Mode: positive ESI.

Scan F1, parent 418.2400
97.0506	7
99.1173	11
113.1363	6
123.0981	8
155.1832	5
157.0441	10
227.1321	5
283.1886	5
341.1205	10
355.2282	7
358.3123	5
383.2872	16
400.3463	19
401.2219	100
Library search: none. No formula scored well. By mass alone: 99.1173 C7H15+, 97.0506 C3H5N4+. Observed at 270 s.

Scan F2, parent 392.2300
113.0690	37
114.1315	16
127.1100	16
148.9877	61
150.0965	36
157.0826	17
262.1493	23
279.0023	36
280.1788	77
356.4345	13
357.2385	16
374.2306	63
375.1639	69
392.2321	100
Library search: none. No formula scored well. Observed at 676 s.

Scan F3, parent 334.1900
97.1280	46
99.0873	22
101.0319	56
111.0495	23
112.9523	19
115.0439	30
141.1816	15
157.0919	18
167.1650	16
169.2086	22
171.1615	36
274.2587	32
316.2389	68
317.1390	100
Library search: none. No formula scored well. Observed at 334 s.

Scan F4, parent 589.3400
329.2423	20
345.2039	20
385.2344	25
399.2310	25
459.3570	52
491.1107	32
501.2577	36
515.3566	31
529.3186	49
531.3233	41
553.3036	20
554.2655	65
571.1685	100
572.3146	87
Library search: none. No formula scored well. Mass differences fit NH3 to 572.3146, C2H4O2 to 529.3186. Observed at 82 s.

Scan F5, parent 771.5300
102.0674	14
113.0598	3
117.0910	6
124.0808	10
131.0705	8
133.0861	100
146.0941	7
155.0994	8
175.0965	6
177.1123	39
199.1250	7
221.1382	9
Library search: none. No formula scored well. By mass alone: 133.0861 C6H13O3+, 131.0705 C6H11O3+, 117.0910 C6H13O2+. Possible markers: 133.0861 (polyethylene glycol unit). Observed at 349 s.

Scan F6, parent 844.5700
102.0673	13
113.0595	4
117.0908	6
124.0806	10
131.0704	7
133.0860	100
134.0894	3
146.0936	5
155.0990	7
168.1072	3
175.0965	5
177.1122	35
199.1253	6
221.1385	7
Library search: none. No formula scored well. By mass alone: 133.0860 C6H13O3+, 131.0704 C6H11O3+. Possible markers: 133.0860 (polyethylene glycol unit). Observed at 375 s.

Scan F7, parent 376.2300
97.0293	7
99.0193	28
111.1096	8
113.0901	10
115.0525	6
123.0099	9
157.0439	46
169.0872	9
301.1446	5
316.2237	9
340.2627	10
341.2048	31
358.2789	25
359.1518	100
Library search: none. No formula scored well. By mass alone: 99.0193 C3H3N2O2+. Observed at 775 s.

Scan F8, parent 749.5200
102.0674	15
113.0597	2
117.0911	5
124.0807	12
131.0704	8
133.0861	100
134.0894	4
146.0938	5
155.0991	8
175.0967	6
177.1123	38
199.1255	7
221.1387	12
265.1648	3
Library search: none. No formula scored well. By mass alone: 133.0861 C6H13O3+, 131.0704 C6H11O3+, 117.0911 C6H13O2+. Possible markers: 133.0861 (polyethylene glycol unit). Observed at 350 s.

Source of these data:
Organism or sample type: Homo sapiens
Mass spectrometer: LTQ Velos ETD
Method: LC-MS/MS lipidomics positive mode
Clinical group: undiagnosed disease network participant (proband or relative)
Material: blood plasma
Data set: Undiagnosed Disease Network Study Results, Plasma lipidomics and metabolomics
